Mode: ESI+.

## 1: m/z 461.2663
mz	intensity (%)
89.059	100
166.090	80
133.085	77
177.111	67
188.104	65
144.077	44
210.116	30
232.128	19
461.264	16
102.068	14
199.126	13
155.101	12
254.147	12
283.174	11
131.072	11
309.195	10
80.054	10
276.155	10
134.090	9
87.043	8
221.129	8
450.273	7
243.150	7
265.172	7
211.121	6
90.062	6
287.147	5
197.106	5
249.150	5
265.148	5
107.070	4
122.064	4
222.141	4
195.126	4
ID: Low-mass fragments fit 89.059 C4H9O2+, 87.043 C4H7O2+. Commonly read as 89.059 (polyethylene glycol unit), though other structures fit. Retention 191 s.

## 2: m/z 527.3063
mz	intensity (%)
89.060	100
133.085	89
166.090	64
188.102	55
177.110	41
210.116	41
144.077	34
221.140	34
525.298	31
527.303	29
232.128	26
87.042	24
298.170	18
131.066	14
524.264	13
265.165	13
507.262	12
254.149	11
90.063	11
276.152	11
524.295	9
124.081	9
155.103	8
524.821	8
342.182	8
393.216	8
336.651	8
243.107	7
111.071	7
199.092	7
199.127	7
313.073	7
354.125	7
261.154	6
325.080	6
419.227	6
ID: Tentative composition C24H47O12+. This scan alone may not settle the call. Retention 199 s.

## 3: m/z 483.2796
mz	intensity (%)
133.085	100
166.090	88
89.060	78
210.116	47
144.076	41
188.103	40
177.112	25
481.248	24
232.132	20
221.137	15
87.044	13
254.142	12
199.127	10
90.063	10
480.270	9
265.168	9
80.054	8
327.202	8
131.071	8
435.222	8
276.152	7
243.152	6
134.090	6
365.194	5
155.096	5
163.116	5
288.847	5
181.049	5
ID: Tentative composition C22H43O11+. This ion alone may not settle the call. Retention 194 s.

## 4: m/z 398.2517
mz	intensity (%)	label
89.059	100
177.113	75
133.087	56
124.081	32
396.211	22
155.097	17
102.067	16
168.106	14
87.043	12	C4H7O2+
146.094	10
80.053	9
135.104	9
239.151	8
301.135	8
277.096	8
199.127	7
87.066	7
206.129	7
221.136	7
395.719	7
99.042	7
186.122	7
134.087	6
379.183	6
200.134	6
365.191	6
375.691	5
109.058	5
361.203	5
249.147	5
104.083	5
107.074	5
209.129	5
184.119	5
133.049	5	C5H9O4+
147.065	5	C6H11O4+
ID: Tentative composition C21H36NO6+. This scan alone may not settle the call. Estimated probability 0.76. Retention 199 s.

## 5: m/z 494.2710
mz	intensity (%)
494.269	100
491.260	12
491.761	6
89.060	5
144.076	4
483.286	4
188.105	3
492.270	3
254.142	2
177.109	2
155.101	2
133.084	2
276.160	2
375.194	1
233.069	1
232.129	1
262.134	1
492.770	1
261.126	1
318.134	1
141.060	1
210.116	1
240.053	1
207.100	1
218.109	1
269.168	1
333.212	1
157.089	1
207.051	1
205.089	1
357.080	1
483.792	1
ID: Tentative composition C24H41NNaO8+. This ion alone may not settle the call. Retention 194 s.

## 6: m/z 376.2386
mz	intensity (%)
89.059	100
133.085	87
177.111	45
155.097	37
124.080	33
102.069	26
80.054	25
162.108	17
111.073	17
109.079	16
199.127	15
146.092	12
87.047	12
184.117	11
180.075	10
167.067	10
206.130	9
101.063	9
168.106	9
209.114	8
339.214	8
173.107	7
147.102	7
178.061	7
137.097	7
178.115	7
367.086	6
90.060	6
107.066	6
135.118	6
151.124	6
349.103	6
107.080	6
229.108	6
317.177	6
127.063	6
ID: Low-mass fragments fit 173.107 C11H13N2+, 147.102 C7H15O3+, 146.092 C5H12N3O2+, 89.059 C4H9O2+. Commonly read as 89.059 (polyethylene glycol unit), though other structures fit. Retention 196 s.

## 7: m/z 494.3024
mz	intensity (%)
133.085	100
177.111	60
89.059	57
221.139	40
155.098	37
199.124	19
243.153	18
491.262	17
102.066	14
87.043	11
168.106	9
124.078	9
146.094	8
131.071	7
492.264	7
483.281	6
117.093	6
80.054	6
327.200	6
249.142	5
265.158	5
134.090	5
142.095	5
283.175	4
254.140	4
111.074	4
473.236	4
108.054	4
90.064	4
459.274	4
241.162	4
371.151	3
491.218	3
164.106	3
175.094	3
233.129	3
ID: Low-mass fragments fit 89.059 C4H9O2+, 87.043 C4H7O2+. Commonly read as 89.059 (polyethylene glycol unit), though other structures fit. Retention 196 s.

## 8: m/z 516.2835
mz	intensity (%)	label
516.283	100	precursor
211.169	14	C13H23O2+
513.279	8
505.293	7
133.085	6	C6H13O3+
513.775	6
212.176	5
144.077	5
177.111	5
89.060	4	C4H9O2+
505.788	4
514.288	4
135.118	3
127.038	3	C6H7O3+
103.075	2	C5H11O2+
166.086	2	C9H12NO2+
232.127	2	C15H20S+•
209.156	2
137.061	2
233.141	2	C14H19NO2+•
101.058	2
191.134	2
181.049	2	C9H9O4+
207.054	2
483.280	2
139.081	2
495.089	2
254.143	1
193.163	1
339.157	1
117.083	1
188.106	1	C12H14NO+
265.187	1
358.112	1
87.043	1
355.080	1
ID: Tentative composition C22H46NO10S+. This scan alone may not settle the call. Estimated probability 0.73. Retention 197 s.
Chance of each structure for C22H42O10S [M+NH4]+: CCCCCCCCCCCCOCCOCCOCCOC(=O)CC(C(=O)O)S(=O)(=O)O (24%) | other (76%)

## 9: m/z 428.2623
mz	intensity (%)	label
133.085	100	C6H13O3+
89.059	82	C4H9O2+
177.113	58
221.139	44	C10H21O5+
155.098	26
134.090	25
124.081	18
243.152	16
426.218	12
127.075	10	C7H11O2+
102.064	9
131.067	9
337.982	8
93.069	8	C7H9+
125.060	8	C7H9O2+
246.084	8
87.044	8	C4H7O2+
393.204	8
392.242	8	C22H34NO5+ (loss of 2 H2O)
409.227	8
425.774	8
143.107	7	C8H15O2+
117.092	7
146.099	7
209.096	7	C15H13O+
147.100	7
328.217	7
90.062	6
168.104	6
239.150	6
269.140	6
296.130	6
80.052	6
139.079	6
231.064	6	C13H11O4+
267.175	6
ID: Tentative composition C22H38NO7+. This scan alone may not settle the call. Estimated probability 0.81. Retention 189 s.

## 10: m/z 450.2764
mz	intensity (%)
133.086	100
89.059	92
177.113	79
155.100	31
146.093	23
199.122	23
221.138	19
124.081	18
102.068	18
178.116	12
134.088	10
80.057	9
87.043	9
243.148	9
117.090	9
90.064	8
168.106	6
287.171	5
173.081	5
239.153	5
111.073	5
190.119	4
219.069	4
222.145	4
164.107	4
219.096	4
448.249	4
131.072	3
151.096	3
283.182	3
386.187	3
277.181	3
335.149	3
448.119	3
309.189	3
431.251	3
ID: Low-mass fragments fit 133.086 C6H13O3+, 89.059 C4H9O2+. Commonly read as 133.086 (polyethylene glycol unit), 89.059 (polyethylene glycol unit), though other structures fit. Retention 192 s.

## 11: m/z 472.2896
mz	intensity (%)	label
133.086	100	C6H13O3+
89.059	84	C4H9O2+
177.111	68
155.098	43
102.066	33
199.126	33
221.139	26
124.081	22
146.094	22
80.054	12
243.150	12
175.096	9	C8H15O4+
87.044	8	C4H7O2+
168.107	8
469.750	8
134.090	7
164.106	7	C10H14NO+
265.163	6	C12H25O6+
178.115	6
186.114	5
283.174	4	C12H27O7+
211.062	4
109.065	4
470.206	4
135.083	4
470.246	4
309.192	4
205.142	3
237.146	3
371.242	3
397.244	3
470.279	3
117.092	3
266.168	3
135.051	3
95.049	3
ID: Tentative composition C24H42NO8+. This scan alone may not settle the call. Estimated probability 0.78. Retention 194 s.

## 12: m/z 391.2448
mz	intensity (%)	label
133.086	100
89.059	94
177.111	62
389.198	29
155.101	23
221.138	21
167.074	18
80.054	17
146.093	16
87.043	14	C4H7O2+
102.066	14
143.098	13
151.073	12	C7H12NaO2+
348.114	10
124.082	10
181.045	10
389.246	10
161.099	9
94.053	9
243.103	9
175.112	9	C12H15O+
192.101	8
288.198	8
243.048	8
271.064	8
309.097	8
101.060	8	C5H9O2+
153.069	8	C12H9+
389.656	8
145.057	7
178.115	7
197.127	7
202.081	7
332.149	7
119.086	7
168.099	7
ID: Tentative composition C21H36NaO5+. Estimated probability 0.57. Retention 191 s.

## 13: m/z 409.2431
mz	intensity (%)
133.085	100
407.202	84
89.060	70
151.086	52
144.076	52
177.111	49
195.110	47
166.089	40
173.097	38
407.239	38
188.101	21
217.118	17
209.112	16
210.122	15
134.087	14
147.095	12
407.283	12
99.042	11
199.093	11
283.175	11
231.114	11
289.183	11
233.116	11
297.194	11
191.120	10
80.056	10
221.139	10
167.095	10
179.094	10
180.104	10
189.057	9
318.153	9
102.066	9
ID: Tentative composition C19H37O9+. This scan alone may not settle the call. Much of the strong signal is not assigned to this ion. Retention 199 s.

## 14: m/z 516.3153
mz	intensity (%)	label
133.086	100	C6H13O3+
177.112	64
89.060	51	C4H9O2+
155.100	32
221.137	29	C10H21O5+
199.126	26
124.081	15
243.154	15
146.092	14
168.107	11
87.043	11	C4H7O2+
102.068	11
164.105	10
134.088	9
117.090	9	C6H13O2+
265.162	7
283.176	7
80.055	7
90.063	6
107.071	5
178.114	5
113.058	5
111.070	4
514.256	4
311.203	4
124.140	4
513.275	4
190.119	4
211.168	4
120.078	3
131.070	3
186.118	3
252.082	3
383.252	3
87.080	3
191.126	3
ID: Tentative composition C26H46NO9+. This scan alone may not settle the call. Estimated probability 0.78. Retention 199 s.

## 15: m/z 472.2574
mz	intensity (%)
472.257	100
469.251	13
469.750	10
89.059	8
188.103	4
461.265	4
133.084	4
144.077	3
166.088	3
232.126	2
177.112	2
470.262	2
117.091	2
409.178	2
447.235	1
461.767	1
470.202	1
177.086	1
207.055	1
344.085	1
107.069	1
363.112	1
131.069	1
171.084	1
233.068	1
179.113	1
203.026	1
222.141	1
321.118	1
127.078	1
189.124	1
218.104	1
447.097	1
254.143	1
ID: Low-mass fragments fit 144.077 C5H10N3O2+, 117.091 C6H13O2+. Retention 191 s.

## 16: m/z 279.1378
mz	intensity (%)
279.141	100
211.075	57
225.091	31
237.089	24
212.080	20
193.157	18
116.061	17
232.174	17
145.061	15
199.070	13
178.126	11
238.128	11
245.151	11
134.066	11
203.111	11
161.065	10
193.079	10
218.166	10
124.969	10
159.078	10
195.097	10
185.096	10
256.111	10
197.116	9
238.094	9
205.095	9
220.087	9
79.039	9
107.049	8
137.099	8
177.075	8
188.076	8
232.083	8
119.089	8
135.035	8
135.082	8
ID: Precursor loses H2S to 245.151, C3H6 to 237.089, C5H8 to 211.075. Low-mass fragments fit 107.049 C7H7O+, 79.039 C2H7O3+. Retention 196 s.
